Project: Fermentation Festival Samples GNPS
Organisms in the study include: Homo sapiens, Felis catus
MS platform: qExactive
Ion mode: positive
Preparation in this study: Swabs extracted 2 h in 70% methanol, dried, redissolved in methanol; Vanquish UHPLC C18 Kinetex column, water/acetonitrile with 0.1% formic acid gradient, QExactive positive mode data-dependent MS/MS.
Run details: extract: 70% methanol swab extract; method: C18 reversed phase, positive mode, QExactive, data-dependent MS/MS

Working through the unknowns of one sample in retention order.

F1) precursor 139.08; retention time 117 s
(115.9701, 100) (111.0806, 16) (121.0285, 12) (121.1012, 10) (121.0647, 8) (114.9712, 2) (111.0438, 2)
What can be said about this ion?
No formula scored well. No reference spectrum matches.

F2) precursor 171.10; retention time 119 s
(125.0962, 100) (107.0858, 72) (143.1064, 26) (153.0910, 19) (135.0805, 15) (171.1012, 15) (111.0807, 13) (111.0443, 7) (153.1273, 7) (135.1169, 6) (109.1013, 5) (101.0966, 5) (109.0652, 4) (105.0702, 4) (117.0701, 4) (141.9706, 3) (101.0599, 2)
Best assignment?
Fragments with one fitting formula: 143.1064 C8H15O2+, 125.0962 C8H13O+, 111.0807 C7H11O+, 111.0443 C6H7O2+, 107.0858 C8H11+. No formula scored well. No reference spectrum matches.

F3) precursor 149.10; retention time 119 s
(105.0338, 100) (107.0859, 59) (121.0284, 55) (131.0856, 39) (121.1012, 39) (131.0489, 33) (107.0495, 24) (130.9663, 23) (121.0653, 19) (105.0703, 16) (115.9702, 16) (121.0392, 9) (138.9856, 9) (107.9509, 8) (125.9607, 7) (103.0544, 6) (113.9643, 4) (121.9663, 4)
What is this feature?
No formula scored well. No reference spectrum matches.

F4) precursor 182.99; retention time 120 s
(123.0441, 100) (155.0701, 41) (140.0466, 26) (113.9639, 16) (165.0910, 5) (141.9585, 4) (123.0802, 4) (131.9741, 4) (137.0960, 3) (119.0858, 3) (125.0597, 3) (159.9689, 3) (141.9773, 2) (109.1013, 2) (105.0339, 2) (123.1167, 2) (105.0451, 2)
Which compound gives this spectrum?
Reads as inorganic or metal-containing ion. A better scan would help confirm this. Estimated probability 0.72.

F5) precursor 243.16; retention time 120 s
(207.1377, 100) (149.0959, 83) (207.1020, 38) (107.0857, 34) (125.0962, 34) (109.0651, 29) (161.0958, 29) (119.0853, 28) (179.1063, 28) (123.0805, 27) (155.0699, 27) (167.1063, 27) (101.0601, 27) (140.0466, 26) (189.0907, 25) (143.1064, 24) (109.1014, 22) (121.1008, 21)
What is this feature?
Fragments with one fitting formula: 155.0699 C8H11O3+, 143.1064 C8H15O2+, 125.0962 C8H13O+, 123.0805 C8H11O+, 109.1014 C8H13+, 109.0651 C7H9O+, 107.0857 C8H11+, 101.0601 C5H9O2+. No formula scored well. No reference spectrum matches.

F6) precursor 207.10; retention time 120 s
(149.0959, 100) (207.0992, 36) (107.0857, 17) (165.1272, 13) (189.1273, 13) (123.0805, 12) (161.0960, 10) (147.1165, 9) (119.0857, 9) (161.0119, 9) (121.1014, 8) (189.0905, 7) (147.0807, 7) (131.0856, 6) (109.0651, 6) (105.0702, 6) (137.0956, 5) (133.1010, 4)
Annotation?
Fragments with one fitting formula: 149.0959 C10H13O+, 147.1165 C11H15+, 131.0856 C10H11+, 123.0805 C8H11O+, 119.0857 C9H11+, 109.0651 C7H9O+, 107.0857 C8H11+, 105.0702 C8H9+. No formula scored well. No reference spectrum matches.

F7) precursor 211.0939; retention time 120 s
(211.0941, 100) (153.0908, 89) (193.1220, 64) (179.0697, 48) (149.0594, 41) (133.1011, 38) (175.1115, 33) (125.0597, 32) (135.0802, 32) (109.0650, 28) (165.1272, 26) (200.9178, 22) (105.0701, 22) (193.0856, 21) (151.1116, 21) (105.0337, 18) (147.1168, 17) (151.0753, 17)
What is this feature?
No formula scored well. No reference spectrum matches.

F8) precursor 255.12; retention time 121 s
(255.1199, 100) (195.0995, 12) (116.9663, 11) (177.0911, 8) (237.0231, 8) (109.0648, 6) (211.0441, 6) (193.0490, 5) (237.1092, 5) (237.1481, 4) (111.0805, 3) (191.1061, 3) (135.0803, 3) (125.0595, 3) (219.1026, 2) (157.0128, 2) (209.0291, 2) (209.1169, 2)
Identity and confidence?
Fragments with one fitting formula: 111.0805 C7H11O+. No formula scored well. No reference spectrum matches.

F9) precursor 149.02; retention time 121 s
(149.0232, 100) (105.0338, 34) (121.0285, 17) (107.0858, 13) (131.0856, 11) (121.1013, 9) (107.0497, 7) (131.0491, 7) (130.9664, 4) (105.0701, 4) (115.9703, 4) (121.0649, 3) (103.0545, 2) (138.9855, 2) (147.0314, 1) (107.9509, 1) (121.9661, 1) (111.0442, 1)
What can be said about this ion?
No formula scored well. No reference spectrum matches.

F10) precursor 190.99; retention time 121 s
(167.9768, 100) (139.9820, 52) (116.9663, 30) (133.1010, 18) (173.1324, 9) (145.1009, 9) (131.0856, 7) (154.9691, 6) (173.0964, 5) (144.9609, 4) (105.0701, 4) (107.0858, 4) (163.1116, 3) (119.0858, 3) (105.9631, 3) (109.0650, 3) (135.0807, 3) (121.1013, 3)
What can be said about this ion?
Reads as inorganic or metal-containing ion. A better scan would help confirm this. Estimated probability 0.78.

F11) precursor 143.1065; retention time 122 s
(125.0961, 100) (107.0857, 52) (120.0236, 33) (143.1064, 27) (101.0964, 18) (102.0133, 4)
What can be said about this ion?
Fragments with one fitting formula: 125.0961 C8H13O+, 101.0964 C6H13O+. No formula scored well. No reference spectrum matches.

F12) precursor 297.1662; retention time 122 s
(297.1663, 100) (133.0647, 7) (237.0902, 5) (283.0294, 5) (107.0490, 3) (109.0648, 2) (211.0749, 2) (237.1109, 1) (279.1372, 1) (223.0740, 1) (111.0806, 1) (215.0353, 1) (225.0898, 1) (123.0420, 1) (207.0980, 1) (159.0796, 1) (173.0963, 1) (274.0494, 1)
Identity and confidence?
Fragments with one fitting formula: 111.0806 C7H11O+. No formula scored well. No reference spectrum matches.

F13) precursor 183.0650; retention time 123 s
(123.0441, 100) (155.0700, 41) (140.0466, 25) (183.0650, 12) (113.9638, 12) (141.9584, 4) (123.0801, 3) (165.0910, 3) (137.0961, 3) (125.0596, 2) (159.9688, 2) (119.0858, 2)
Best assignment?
Fragments with one fitting formula: 155.0700 C8H11O3+, 123.0441 C7H7O2+. No formula scored well. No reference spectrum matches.

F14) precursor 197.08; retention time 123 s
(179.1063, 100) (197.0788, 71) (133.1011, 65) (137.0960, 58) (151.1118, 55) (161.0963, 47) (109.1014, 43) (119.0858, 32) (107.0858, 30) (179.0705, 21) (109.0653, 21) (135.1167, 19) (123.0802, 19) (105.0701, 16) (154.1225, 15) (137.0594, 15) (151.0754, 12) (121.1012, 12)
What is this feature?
Fragments with one fitting formula: 137.0960 C9H13O+, 123.0802 C8H11O+, 119.0858 C9H11+, 109.1014 C8H13+, 109.0653 C7H9O+, 107.0858 C8H11+, 105.0701 C8H9+. No formula scored well. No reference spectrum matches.

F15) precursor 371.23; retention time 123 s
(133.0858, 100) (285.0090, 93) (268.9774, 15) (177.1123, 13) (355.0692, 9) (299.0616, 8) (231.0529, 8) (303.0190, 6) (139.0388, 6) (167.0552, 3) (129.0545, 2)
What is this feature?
Reads as siloxane background ion. Estimated probability 0.95.

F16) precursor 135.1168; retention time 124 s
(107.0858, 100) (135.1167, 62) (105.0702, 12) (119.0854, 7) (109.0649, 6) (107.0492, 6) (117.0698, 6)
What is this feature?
Fragments with one fitting formula: 119.0854 C9H11+, 107.0858 C8H11+, 105.0702 C8H9+. No formula scored well. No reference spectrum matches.

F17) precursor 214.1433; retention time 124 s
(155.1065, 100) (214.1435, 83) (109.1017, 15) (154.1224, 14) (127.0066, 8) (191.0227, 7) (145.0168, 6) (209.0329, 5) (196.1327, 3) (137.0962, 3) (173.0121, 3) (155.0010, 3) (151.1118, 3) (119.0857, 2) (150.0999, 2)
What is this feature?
Fragments with one fitting formula: 155.1065 C9H15O2+, 154.1224 C9H16NO+, 109.1017 C8H13+. No formula scored well. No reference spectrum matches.

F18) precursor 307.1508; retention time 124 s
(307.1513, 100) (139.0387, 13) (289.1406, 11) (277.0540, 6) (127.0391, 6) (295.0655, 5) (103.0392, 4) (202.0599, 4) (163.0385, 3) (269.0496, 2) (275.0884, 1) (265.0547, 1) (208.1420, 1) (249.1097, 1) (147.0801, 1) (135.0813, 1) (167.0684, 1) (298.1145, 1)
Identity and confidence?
Fragments with one fitting formula: 139.0387 C7H7O3+, 127.0391 C6H7O3+, 103.0392 C4H7O3+. No formula scored well. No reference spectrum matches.

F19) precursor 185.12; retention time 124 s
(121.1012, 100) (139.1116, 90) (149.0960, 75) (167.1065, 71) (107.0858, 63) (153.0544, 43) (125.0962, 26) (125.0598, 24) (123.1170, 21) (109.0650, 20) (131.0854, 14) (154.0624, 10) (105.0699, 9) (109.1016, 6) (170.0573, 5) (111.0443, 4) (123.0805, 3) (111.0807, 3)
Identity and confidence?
Fragments with one fitting formula: 131.0854 C10H11+. No formula scored well. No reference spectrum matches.

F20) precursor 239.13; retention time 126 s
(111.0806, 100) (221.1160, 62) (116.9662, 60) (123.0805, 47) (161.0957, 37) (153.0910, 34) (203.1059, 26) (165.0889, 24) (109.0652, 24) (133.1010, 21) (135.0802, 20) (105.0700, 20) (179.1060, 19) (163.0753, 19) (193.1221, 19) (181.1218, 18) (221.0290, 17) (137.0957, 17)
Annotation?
Fragments with one fitting formula: 133.1010 C10H13+, 109.0652 C7H9O+, 105.0700 C8H9+. No formula scored well. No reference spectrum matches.

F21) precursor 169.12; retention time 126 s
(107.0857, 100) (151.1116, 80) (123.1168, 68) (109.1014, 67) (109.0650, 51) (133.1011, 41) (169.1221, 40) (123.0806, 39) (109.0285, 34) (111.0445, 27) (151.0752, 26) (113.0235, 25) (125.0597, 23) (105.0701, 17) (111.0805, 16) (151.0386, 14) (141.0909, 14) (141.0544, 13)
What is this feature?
Fragments with one fitting formula: 123.0806 C8H11O+, 111.0805 C7H11O+, 109.0650 C7H9O+. No formula scored well. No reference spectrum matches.

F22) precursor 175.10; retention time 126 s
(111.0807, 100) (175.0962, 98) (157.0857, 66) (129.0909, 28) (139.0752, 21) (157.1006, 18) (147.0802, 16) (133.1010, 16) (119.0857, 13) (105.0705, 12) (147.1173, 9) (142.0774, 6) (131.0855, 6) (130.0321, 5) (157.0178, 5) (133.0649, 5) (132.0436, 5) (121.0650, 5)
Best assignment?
Fragments with one fitting formula: 133.1010 C10H13+, 131.0855 C10H11+, 119.0857 C9H11+, 105.0705 C8H9+. No formula scored well. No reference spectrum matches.

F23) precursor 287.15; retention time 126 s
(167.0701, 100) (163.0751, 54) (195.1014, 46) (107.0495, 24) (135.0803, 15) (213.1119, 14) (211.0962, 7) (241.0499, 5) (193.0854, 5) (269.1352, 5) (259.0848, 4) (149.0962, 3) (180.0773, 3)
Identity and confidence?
Fragments with one fitting formula: 135.0803 C9H11O+, 107.0495 C7H7O+. No formula scored well. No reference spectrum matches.

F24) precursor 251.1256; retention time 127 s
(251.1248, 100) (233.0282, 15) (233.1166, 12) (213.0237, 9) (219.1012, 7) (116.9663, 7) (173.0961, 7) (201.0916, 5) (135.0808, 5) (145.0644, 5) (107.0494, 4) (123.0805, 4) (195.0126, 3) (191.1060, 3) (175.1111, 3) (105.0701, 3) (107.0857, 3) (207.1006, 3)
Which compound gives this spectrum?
Fragments with one fitting formula: 123.0805 C8H11O+, 107.0857 C8H11+. No formula scored well. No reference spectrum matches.

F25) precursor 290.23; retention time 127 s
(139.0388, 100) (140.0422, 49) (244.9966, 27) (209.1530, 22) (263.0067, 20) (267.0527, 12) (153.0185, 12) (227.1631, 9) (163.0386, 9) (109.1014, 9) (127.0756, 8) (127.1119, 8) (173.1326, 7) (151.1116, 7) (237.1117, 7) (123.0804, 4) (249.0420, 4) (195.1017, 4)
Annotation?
No formula scored well. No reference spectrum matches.
